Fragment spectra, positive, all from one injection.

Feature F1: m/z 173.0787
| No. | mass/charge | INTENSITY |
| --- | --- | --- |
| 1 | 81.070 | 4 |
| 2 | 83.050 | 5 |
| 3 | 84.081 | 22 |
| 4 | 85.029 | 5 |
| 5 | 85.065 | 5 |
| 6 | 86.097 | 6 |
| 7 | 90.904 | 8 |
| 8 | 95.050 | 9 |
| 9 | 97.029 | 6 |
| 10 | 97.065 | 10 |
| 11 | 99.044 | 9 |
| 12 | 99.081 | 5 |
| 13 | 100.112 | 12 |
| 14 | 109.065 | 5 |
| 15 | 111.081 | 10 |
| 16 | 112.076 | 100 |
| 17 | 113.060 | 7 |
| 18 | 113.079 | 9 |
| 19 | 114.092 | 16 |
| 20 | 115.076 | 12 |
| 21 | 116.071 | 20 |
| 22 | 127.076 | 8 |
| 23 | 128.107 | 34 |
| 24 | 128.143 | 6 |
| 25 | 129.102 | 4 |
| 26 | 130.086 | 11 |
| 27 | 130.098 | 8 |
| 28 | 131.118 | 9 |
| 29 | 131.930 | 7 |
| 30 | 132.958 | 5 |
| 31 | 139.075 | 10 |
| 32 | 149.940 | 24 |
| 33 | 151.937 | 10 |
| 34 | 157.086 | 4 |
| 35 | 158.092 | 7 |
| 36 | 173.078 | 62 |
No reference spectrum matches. No confident formula. Fragments with one fitting formula: 116.071 C5H10NO2+, 99.044 C5H7O2+, 97.029 C5H5O2+. Eluted at 32 s.

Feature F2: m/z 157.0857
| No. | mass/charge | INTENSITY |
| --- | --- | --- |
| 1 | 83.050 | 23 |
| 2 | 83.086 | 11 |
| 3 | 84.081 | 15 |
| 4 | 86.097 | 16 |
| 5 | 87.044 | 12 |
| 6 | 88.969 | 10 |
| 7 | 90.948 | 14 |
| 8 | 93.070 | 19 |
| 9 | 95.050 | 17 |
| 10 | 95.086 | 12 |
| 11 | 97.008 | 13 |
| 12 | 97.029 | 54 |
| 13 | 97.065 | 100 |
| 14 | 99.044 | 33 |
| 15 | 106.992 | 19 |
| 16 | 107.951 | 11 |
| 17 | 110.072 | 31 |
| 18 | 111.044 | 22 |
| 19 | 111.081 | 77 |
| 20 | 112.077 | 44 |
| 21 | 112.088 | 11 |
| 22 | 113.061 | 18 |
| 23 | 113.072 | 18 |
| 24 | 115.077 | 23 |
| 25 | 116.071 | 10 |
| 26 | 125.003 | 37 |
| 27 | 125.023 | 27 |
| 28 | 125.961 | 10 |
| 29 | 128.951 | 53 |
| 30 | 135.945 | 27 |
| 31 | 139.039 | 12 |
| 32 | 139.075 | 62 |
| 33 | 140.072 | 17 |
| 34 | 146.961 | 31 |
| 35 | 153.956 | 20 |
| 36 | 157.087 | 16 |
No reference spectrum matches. No confident formula. Precursor loses H2O to 139.075, CH2O2 to 111.081, C2H6O to 111.044, C2H4O2 to 97.065. Fragments with one fitting formula: 116.071 C5H10NO2+, 111.081 C7H11O+, 111.044 C6H7O2+, 99.044 C5H7O2+, 97.065 C6H9O+, 97.029 C5H5O2+, 95.086 C7H11+, 95.050 C6H7O+, 93.070 C7H9+, 87.044 C4H7O2+, 84.081 C5H10N+, 83.086 C6H11+, 83.050 C5H7O+. Eluted at 32 s.

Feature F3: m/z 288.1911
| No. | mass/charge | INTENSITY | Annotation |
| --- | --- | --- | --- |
| 1 | 84.081 | 5 | C5H10N+ |
| 2 | 86.097 | 100 | C5H12N+ |
| 3 | 87.045 | 10 | C4H7O2+ |
| 4 | 87.100 | 6 |  |
| 5 | 120.066 | 5 | C4H10NO3+ |
| 6 | 127.039 | 10 | C6H7O3+ |
| 7 | 143.118 | 28 | C7H15N2O+ |
| 8 | 171.113 | 6 | C8H15N2O2+ |
| 9 | 171.149 | 21 | C9H19N2O+ |
| 10 | 173.128 | 12 | C8H17N2O2+ |
| 11 | 175.107 | 10 | C7H15N2O3+ |
| 12 | 185.165 | 56 | C10H21N2O+ |
| 13 | 186.168 | 8 |  |
| 14 | 187.144 | 8 | C9H19N2O2+ |
| 15 | 189.123 | 8 | C8H17N2O3+ loss of C5H9NO |
| 16 | 199.144 | 9 | C10H19N2O2+ loss of C3H7NO2 |
| 17 | 213.160 | 18 | C11H21N2O2+ loss of C2H5NO2 |
| 18 | 230.081 | 8 |  |
| 19 | 257.111 | 7 |  |
| 20 | 272.160 | 5 | C12H22N3O4+ loss of CH4 |
Best ion formula, uncertain: C13H26N3O4+. Eluted at 34 s.

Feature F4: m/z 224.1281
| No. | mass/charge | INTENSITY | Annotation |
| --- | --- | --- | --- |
| 1 | 84.046 | 11 |  |
| 2 | 84.081 | 19 | C5H10N+ |
| 3 | 85.029 | 8 | C4H5O2+ |
| 4 | 86.097 | 15 | C5H12N+ |
| 5 | 95.051 | 11 |  |
| 6 | 99.045 | 9 | C5H7O2+ |
| 7 | 113.965 | 6 |  |
| 8 | 119.049 | 15 | C8H7O+ |
| 9 | 120.081 | 63 | C8H10N+ |
| 10 | 121.065 | 9 | C8H9O+ |
| 11 | 121.084 | 13 |  |
| 12 | 123.044 | 46 | C7H7O2+ |
| 13 | 129.102 | 15 |  |
| 14 | 130.052 | 7 |  |
| 15 | 132.081 | 19 | C9H10N+ loss of C3H8O3 |
| 16 | 134.097 | 7 | C9H12N+ loss of C3H6O3 |
| 17 | 137.062 | 5 |  |
| 18 | 143.036 | 7 |  |
| 19 | 147.044 | 27 | C9H7O2+ loss of C3H11NO |
| 20 | 155.975 | 12 |  |
| 21 | 162.094 | 5 |  |
| 22 | 165.054 | 100 | C9H9O3+ loss of C3H9N |
| 23 | 166.058 | 8 |  |
| 24 | 177.956 | 8 |  |
| 25 | 178.073 | 7 |  |
| 26 | 178.086 | 45 | C10H12NO2+ loss of C2H6O |
| 27 | 179.092 | 6 |  |
| 28 | 180.068 | 7 |  |
| 29 | 180.104 | 6 |  |
| 30 | 181.100 | 16 |  |
| 31 | 200.975 | 7 |  |
| 32 | 207.080 | 6 |  |
| 33 | 207.104 | 5 |  |
| 34 | 208.097 | 6 | C11H14NO3+ loss of CH4 |
| 35 | 209.092 | 55 |  |
| 36 | 224.128 | 94 | C12H18NO3+ precursor |
Best ion formula, uncertain: C12H18NO3+. Eluted at 34 s.

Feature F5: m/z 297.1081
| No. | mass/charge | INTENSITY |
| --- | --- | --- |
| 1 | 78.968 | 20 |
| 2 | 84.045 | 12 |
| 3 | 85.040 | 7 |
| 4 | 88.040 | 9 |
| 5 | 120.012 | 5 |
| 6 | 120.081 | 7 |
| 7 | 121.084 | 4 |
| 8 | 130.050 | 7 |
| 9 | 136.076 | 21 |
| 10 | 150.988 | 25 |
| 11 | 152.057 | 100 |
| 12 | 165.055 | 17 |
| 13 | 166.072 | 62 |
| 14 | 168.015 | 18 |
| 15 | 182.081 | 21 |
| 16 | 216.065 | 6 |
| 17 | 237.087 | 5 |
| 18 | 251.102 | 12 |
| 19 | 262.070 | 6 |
Best ion formula, uncertain: C13H17N2O6+. Eluted at 35 s.

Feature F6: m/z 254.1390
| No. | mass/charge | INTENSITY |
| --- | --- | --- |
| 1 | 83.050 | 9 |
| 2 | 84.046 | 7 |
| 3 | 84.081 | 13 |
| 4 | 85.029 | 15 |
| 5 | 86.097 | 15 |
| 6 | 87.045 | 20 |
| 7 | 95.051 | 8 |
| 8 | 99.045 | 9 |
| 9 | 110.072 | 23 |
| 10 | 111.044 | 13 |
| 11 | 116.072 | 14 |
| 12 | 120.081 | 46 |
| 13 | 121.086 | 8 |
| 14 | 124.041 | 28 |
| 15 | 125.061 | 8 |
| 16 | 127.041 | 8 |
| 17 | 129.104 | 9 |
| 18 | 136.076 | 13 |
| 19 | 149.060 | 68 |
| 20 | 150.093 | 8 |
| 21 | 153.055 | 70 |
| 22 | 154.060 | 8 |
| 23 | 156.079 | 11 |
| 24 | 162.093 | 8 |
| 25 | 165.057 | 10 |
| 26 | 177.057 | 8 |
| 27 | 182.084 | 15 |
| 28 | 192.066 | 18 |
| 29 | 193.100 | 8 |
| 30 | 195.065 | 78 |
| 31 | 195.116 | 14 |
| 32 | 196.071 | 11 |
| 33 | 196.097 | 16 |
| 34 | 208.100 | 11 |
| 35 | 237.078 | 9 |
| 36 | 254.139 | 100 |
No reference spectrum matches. Tentative formulas, best first: C13H20NO4+, score 0.67. Assuming C13H20NO4+: main product ions: 196.097 C10H14NO3+, 195.065 C10H11O4+, 192.066 C10H10NO3+, 153.055 C8H9O3+, 149.060 C9H9O2+, 136.076 C8H10NO+, 120.081 C8H10N+, 111.044 C6H7O2+, 87.045 C4H7O2+, 86.097 C5H12N+, 85.029 C4H5O2+, 84.081 C5H10N+. Precursor loses C3H9N to 195.065. Eluted at 35 s.

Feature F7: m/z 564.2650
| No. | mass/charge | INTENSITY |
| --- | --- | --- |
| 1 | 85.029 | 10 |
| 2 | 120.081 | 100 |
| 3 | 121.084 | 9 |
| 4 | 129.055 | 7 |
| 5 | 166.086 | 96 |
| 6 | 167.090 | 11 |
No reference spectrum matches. No confident formula. Fragments with one fitting formula: 129.055 C6H9O3+, 120.081 C8H10N+, 85.029 C4H5O2+. Eluted at 35 s.

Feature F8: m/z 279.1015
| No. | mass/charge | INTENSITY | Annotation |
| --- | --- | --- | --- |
| 1 | 84.045 | 39 | C4H6NO+ |
| 2 | 86.097 | 5 | C5H12N+ |
| 3 | 102.055 | 9 | C4H8NO2+ |
| 4 | 104.053 | 68 | C4H10NS+ |
| 5 | 116.071 | 26 | C5H10NO2+ |
| 6 | 120.081 | 100 | C8H10N+ |
| 7 | 130.050 | 17 | C5H8NO3+ |
| 8 | 133.032 | 61 | C5H9O2S+ |
| 9 | 134.036 | 4 |  |
| 10 | 136.076 | 51 | C8H10NO+ |
| 11 | 150.058 | 98 | C5H12NO2S+ |
| 12 | 151.062 | 6 |  |
| 13 | 152.054 | 4 | C8H10NS+ |
| 14 | 168.065 | 9 | C8H10NO3+ |
| 15 | 182.081 | 7 | C9H12NO3+ loss of CH7NO2S |
| 16 | 215.139 | 4 | C10H19N2O3+ loss of O2S |
| 17 | 216.069 | 10 | C9H14NO3S+ loss of CH5NO2 |
| 18 | 233.070 | 5 |  |
| 19 | 262.074 | 7 | C10H16NO5S+ loss of NH3 |
| 20 | 279.100 | 15 | C10H19N2O5S+ precursor |
[M+H]+ of C10H18N2O5S; best candidate, uncertain: gamma-Glutamylmethionine, CSCCC(NC(=O)CCC(N)C(=O)O)C(=O)O. Eluted at 36 s.
Ranked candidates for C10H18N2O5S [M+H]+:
gamma-Glutamylmethionine, CSCCC(NC(=O)CCC(N)C(=O)O)C(=O)O 0.53
Glu-Met, CSCCC(NC(=O)C(N)CCC(=O)O)C(=O)O 0.03
something else 0.44

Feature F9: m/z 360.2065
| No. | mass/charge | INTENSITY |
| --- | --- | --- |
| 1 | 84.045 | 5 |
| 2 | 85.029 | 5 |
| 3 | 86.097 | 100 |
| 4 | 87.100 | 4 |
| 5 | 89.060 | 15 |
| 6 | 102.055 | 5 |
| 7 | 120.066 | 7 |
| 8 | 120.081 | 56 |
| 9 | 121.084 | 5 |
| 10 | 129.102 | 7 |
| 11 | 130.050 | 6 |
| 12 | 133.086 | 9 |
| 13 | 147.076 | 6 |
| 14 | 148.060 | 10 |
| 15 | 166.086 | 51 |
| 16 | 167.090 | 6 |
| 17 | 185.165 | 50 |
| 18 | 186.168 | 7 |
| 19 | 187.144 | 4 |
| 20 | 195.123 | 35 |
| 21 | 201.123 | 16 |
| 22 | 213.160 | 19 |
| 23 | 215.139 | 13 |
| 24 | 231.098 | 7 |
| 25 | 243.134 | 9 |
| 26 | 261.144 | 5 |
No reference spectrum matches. No confident formula. Fragments with one fitting formula: 147.076 C5H11N2O3+, 130.050 C5H8NO3+, 129.102 C6H13N2O+, 120.081 C8H10N+, 120.066 C4H10NO3+, 102.055 C4H8NO2+, 89.060 C4H9O2+, 86.097 C5H12N+. Eluted at 36 s.

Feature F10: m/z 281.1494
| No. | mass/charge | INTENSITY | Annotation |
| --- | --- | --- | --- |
| 1 | 84.045 | 4 | C4H6NO+ |
| 2 | 86.097 | 4 | C5H12N+ |
| 3 | 120.081 | 100 | C8H10N+ |
| 4 | 121.084 | 12 |  |
| 5 | 136.064 | 53 | C7H8N2O+• |
| 6 | 136.077 | 64 |  |
| 7 | 137.079 | 8 |  |
| 8 | 150.077 | 12 |  |
| 9 | 165.055 | 8 | C9H9O3+ |
| 10 | 182.081 | 18 | C9H12NO3+ loss of C5H9NO |
| 11 | 186.969 | 4 |  |
Ion C14H21N2O4+, likely [M+H]+ of C14H20N2O4; structure open. Class: Carboxylic acids and derivatives. Eluted at 37 s.
Ranked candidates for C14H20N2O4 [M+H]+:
2-(5-aminopentanoylamino)-3-(4-hydroxyphenyl)propanoic acid, NCCCCC(=O)NC(Cc1ccc(O)cc1)C(=O)O 0.27
Val-Tyr, CC(C)C(N)C(=O)NC(Cc1ccc(O)cc1)C(=O)O 0.05
something else 0.68

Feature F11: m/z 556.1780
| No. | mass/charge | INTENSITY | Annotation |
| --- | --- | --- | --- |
| 1 | 81.034 | 6 | C5H5O+ |
| 2 | 84.045 | 12 | C4H6NO+ |
| 3 | 97.029 | 30 | C5H5O2+ |
| 4 | 116.018 | 8 |  |
| 5 | 120.081 | 38 | C8H10N+ |
| 6 | 130.050 | 49 | C5H8NO3+ |
| 7 | 132.104 | 8 |  |
| 8 | 142.052 | 8 |  |
| 9 | 144.011 | 31 | C5H6NO2S+ |
| 10 | 144.048 | 9 | C6H10NOS+ |
| 11 | 162.058 | 19 | C6H12NO2S+ |
| 12 | 164.070 | 14 | C9H10NO2+ |
| 13 | 166.086 | 38 | C9H12NO2+ |
| 14 | 176.071 | 6 | C10H10NO2+ |
| 15 | 192.066 | 10 | C10H10NO3+ |
| 16 | 208.060 | 100 | C10H10NO4+ |
| 17 | 209.064 | 13 |  |
| 18 | 219.137 | 6 | C14H19O2+ |
| 19 | 220.061 | 6 | C11H10NO4+ |
| 20 | 226.071 | 16 | C10H12NO5+ |
| 21 | 230.048 | 43 | C9H12NO4S+ |
| 22 | 238.071 | 66 | C11H12NO5+ |
| 23 | 239.074 | 10 |  |
| 24 | 248.058 | 41 | C9H14NO5S+ |
| 25 | 256.081 | 32 | C11H14NO6+ |
| 26 | 265.085 | 34 |  |
| 27 | 274.092 | 47 | C11H16NO7+ |
| 28 | 275.095 | 7 |  |
| 29 | 331.096 | 8 | C13H19N2O6S+ |
| 30 | 369.112 | 6 |  |
| 31 | 375.087 | 6 |  |
| 32 | 472.138 | 30 | C19H26N3O9S+ loss of CH8O4 |
| 33 | 473.142 | 9 |  |
| 34 | 502.148 | 8 | C20H28N3O10S+ loss of 3 H2O |
| 35 | 520.160 | 8 | C20H30N3O11S+ loss of 2 H2O |
| 36 | 538.170 | 6 | C20H32N3O12S+ loss of H2O |
Best ion formula, uncertain: C20H34N3O13S+. Eluted at 37 s.
Ranked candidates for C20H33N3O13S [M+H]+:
N-Fructosyl S-(2-carboxypropyl)glutathione, CC(CSCC(NC(=O)CCC(NCC1(O)OCC(O)C(O)C1O)C(=O)O)C(=O)NCC(=O)O)C(=O)O 0.15
CC(CSCC(NC(=O)CCC(NC1(CO)OC(CO)C(O)C1O)C(=O)O)C(=O)NCC(=O)O)C(=O)O 0.03
something else 0.82

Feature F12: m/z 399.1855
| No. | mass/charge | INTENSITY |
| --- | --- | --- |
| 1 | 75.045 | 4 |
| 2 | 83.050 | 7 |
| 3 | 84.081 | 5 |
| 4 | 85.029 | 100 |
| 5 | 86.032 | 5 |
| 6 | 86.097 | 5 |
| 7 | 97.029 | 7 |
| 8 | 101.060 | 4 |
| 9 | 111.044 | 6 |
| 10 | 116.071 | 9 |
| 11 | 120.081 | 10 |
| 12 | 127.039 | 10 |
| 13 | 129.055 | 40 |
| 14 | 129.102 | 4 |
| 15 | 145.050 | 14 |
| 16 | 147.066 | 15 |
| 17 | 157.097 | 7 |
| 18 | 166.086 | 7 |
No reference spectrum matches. No confident formula. Fragments with one fitting formula: 129.055 C6H9O3+, 127.039 C6H7O3+, 120.081 C8H10N+, 116.071 C5H10NO2+, 111.044 C6H7O2+, 97.029 C5H5O2+, 86.097 C5H12N+, 85.029 C4H5O2+, 83.050 C5H7O+. Eluted at 38 s.

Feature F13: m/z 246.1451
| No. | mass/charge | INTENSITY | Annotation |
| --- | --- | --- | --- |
| 1 | 84.045 | 7 | C4H6NO+ |
| 2 | 84.081 | 7 | C5H10N+ |
| 3 | 85.040 | 7 | C3H5N2O+ |
| 4 | 86.097 | 100 | C5H12N+ |
| 5 | 87.056 | 30 | C3H7N2O+ |
| 6 | 88.040 | 45 | C3H6NO2+ |
| 7 | 98.024 | 11 | C4H4NO2+ |
| 8 | 104.053 | 22 |  |
| 9 | 110.024 | 19 | C5H4NO2+ |
| 10 | 113.108 | 8 | C6H13N2+ |
| 11 | 116.071 | 34 | C5H10NO2+ |
| 12 | 118.086 | 15 | C5H12NO2+ |
| 13 | 124.039 | 7 | C6H6NO2+ |
| 14 | 132.102 | 80 | C6H14NO2+ |
| 15 | 141.102 | 64 | C7H13N2O+ |
| 16 | 143.118 | 8 | C7H15N2O+ |
| 17 | 155.118 | 9 | C8H15N2O+ loss of C2H5NO3 |
| 18 | 156.102 | 11 | C8H14NO2+ loss of C2H6N2O2 |
| 19 | 158.996 | 6 |  |
| 20 | 166.086 | 82 | C9H12NO2+ loss of CH8N2O2 |
| 21 | 167.090 | 10 |  |
| 22 | 169.097 | 7 | C8H13N2O2+ loss of C2H7NO2 |
| 23 | 177.007 | 9 |  |
| 24 | 183.113 | 18 | C9H15N2O2+ loss of CH5NO2 |
| 25 | 184.097 | 11 | C9H14NO3+ loss of CH6N2O |
| 26 | 187.108 | 55 | C8H15N2O3+ loss of C2H5NO |
| 27 | 200.140 | 17 | C9H18N3O2+ loss of CH2O2 |
| 28 | 201.123 | 79 | C9H17N2O3+ loss of CH3NO |
| 29 | 202.127 | 6 |  |
| 30 | 212.092 | 84 |  |
| 31 | 213.095 | 11 |  |
| 32 | 215.089 | 40 |  |
| 33 | 219.017 | 7 |  |
| 34 | 229.118 | 35 | C10H17N2O4+ loss of NH3 |
| 35 | 237.028 | 9 |  |
| 36 | 246.146 | 6 | C10H20N3O4+ precursor |
Ion C10H20N3O4+, likely [M+H]+ of C10H19N3O4; structure open. Class: Carboxylic acids and derivatives. Eluted at 38 s.
Ranked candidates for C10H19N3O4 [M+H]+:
Asn-Leu, CC(C)CC(NC(=O)C(N)CC(N)=O)C(=O)O 0.12
Asparaginyl-Isoleucine, CCC(C)C(NC(=O)C(N)CC(N)=O)C(=O)O 0.04
something else 0.84

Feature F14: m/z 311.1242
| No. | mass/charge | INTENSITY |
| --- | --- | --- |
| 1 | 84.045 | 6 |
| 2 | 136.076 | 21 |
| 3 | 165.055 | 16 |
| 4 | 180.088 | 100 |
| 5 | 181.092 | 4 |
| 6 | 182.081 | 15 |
Likely Glutamyltyrosine, NC(CCC(=O)NC(Cc1ccc(O)cc1)C(=O)O)C(=O)O (C14H18N2O6, [M+H]+). Eluted at 41 s.

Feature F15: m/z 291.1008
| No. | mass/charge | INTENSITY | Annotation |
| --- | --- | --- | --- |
| 1 | 84.045 | 23 | C4H6NO+ |
| 2 | 130.050 | 12 | C5H8NO3+ |
| 3 | 145.032 | 100 | C6H9O2S+ |
| 4 | 146.035 | 8 |  |
| 5 | 162.058 | 19 | C6H12NO2S+ |
| 6 | 291.101 | 6 | C11H19N2O5S+ precursor |
[M+H]+ of C11H18N2O5S; best candidate, uncertain: CC=CSCC(NC(=O)CCC(N)C(=O)O)C(=O)O. Class: Carboxylic acids and derivatives. Eluted at 41 s.
Ranked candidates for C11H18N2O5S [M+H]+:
CC=CSCC(NC(=O)CCC(N)C(=O)O)C(=O)O 0.64
something else 0.36

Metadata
Source given for the study: environmental samples
Instrument: Q-Exactive
Preparation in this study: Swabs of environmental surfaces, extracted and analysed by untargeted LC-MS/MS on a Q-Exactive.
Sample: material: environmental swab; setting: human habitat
Project: MS Human Habitat Group 2
Tags: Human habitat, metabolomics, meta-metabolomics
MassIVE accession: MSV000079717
